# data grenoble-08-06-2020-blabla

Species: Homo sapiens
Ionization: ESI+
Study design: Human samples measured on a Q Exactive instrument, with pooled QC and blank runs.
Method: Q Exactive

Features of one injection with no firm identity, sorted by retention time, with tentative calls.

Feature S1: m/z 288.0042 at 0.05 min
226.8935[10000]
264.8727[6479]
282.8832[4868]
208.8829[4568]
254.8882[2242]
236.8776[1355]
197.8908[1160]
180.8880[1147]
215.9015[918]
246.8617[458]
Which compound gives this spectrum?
Reads as inorganic or metal-containing ion.

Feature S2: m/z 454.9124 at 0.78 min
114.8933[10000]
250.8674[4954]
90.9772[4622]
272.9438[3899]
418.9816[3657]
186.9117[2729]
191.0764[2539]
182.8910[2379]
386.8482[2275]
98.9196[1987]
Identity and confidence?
Reads as inorganic or metal-containing ion.

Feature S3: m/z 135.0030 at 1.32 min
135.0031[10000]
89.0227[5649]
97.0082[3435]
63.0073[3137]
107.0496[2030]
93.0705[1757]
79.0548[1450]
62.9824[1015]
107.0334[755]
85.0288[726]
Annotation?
No formula scored well. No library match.
